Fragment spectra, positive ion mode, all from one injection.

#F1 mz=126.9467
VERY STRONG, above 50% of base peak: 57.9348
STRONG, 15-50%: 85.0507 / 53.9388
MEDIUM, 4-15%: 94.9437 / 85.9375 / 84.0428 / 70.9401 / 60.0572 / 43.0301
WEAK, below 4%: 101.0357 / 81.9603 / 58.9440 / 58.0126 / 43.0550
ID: Likely inorganic or metal-containing ion.

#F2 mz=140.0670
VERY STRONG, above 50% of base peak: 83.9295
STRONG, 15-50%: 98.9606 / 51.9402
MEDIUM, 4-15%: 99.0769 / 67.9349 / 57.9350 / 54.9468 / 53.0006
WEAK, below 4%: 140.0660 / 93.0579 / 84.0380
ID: Likely inorganic or metal-containing ion.

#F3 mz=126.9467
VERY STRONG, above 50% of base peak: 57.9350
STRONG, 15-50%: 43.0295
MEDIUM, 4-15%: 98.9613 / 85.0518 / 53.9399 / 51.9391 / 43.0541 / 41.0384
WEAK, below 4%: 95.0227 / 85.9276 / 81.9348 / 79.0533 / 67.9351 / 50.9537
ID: Likely inorganic or metal-containing ion.

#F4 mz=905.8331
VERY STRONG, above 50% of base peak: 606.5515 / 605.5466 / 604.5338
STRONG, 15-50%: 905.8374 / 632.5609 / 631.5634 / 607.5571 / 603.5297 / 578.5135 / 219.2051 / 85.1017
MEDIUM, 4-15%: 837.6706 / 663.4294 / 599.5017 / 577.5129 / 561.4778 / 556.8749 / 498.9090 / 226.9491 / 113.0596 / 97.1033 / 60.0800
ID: By mass alone: 85.1017 C6H13+, 60.0800 C3H10N+. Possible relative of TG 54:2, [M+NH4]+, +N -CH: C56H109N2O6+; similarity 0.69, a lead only.

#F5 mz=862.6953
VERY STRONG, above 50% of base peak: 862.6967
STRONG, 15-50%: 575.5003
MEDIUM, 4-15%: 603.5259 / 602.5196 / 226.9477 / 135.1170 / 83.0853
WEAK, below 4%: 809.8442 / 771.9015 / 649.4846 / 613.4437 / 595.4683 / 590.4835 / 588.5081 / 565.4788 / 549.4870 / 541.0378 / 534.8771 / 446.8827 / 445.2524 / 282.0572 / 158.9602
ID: By mass alone: 135.1170 C10H15+, 83.0853 C6H11+.

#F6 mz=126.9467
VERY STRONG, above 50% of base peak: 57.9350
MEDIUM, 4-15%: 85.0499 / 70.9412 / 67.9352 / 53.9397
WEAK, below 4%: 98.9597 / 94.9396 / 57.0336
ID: Likely inorganic or metal-containing ion.

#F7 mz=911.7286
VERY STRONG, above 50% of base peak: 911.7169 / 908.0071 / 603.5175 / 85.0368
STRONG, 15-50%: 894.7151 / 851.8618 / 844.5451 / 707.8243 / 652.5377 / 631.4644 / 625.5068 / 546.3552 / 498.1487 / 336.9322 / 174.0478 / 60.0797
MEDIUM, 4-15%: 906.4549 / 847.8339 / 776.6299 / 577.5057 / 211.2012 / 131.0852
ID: By mass alone: 131.0852 C10H11+, 60.0797 C3H10N+.

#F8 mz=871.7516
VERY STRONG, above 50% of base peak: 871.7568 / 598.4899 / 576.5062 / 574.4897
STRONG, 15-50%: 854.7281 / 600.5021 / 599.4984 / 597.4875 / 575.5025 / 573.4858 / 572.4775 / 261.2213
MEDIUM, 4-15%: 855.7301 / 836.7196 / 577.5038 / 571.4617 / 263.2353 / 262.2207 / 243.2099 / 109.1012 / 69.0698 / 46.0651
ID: Losses from the precursor: NH3 to 854.7281. By mass alone: 109.1012 C8H13+, 69.0698 C5H9+, 46.0651 C2H8N+. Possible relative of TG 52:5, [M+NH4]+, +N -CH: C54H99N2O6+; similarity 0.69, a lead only.

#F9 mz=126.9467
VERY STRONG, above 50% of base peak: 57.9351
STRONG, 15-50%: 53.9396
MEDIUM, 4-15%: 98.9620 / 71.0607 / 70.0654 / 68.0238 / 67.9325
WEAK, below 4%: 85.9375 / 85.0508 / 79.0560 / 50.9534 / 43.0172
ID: Likely inorganic or metal-containing ion.

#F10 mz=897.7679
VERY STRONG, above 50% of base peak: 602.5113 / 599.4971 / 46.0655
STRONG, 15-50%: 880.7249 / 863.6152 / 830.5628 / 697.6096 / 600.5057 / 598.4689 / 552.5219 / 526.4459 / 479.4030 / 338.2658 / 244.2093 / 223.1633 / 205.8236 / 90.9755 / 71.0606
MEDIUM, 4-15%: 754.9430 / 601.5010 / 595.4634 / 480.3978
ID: By mass alone: 71.0606 C3H7N2+, 46.0655 C2H8N+.

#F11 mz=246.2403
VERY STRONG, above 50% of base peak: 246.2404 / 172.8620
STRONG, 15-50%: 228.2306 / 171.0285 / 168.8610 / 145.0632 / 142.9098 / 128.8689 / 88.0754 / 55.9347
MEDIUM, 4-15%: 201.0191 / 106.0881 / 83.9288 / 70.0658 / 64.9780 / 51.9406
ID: Losses from the precursor: H2O to 228.2306.

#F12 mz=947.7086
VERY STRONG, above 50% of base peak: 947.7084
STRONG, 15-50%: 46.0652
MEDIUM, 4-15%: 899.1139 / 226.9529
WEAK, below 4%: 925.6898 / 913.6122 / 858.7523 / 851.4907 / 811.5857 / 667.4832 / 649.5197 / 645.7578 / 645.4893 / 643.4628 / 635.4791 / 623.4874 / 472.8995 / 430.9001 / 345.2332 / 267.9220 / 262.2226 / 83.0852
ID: By mass alone: 83.0852 C6H11+, 46.0652 C2H8N+.

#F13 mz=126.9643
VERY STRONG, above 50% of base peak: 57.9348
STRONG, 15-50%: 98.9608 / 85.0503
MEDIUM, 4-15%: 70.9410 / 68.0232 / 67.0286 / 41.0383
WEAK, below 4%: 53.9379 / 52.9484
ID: Likely inorganic or metal-containing ion.

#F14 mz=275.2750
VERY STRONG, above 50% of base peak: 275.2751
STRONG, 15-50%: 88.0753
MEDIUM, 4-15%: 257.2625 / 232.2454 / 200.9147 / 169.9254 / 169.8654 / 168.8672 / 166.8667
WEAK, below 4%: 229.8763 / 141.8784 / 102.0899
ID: Losses from the precursor: H2O to 257.2625.

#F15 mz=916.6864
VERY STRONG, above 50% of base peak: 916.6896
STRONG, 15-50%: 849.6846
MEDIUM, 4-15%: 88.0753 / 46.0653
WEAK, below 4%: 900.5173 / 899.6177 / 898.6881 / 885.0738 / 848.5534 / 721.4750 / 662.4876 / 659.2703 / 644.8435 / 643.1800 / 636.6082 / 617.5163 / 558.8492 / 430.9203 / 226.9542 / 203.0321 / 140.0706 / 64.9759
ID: By mass alone: 88.0753 C4H10NO+, 46.0653 C2H8N+.

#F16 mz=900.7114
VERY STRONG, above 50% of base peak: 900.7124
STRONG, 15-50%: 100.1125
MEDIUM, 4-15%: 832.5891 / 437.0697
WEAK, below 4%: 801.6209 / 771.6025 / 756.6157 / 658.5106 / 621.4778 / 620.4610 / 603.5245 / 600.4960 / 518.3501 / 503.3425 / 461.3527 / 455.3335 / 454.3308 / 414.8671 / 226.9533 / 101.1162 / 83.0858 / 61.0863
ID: By mass alone: 100.1125 C6H14N+, 83.0858 C6H11+.

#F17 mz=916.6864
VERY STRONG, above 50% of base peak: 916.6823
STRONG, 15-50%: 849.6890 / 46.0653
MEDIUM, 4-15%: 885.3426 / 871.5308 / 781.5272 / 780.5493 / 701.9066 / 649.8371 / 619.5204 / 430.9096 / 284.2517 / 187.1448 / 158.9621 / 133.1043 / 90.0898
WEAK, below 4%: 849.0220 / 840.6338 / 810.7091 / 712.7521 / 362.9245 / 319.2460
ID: By mass alone: 46.0653 C2H8N+.

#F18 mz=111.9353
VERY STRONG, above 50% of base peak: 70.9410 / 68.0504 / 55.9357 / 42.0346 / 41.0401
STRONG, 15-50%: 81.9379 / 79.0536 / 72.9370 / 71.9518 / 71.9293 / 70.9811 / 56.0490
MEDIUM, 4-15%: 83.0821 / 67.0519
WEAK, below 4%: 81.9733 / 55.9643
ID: No confident match or formula.

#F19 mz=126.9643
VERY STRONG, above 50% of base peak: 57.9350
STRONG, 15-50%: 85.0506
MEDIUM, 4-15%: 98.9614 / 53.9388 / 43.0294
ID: Likely inorganic or metal-containing ion.

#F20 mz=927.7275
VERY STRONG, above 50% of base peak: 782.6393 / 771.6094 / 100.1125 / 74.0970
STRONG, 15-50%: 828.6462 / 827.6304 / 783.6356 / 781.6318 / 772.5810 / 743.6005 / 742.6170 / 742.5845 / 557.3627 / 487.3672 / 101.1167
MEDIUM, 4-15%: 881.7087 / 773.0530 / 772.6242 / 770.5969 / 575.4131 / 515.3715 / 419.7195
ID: By mass alone: 100.1125 C6H14N+, 74.0970 C4H12N+.

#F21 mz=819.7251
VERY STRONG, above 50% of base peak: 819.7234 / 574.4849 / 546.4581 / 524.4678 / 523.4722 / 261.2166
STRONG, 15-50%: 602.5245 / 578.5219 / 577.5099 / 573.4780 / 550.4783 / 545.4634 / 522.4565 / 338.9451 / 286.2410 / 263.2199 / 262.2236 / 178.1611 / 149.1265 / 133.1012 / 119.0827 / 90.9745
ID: By mass alone: 133.1012 C10H13+.

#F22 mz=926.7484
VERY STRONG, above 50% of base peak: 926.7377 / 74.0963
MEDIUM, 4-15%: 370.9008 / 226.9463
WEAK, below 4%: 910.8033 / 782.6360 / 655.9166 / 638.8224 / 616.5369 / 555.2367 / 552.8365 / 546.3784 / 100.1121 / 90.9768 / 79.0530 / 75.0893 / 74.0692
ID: By mass alone: 100.1121 C6H14N+, 74.0963 C4H12N+.

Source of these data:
Sample origin: Homo sapiens
Mass spectrometer: 6545 Q-TOF LC/MS
Title: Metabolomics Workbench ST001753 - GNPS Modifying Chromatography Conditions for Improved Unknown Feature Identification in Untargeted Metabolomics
Keywords: GNPS
Accession: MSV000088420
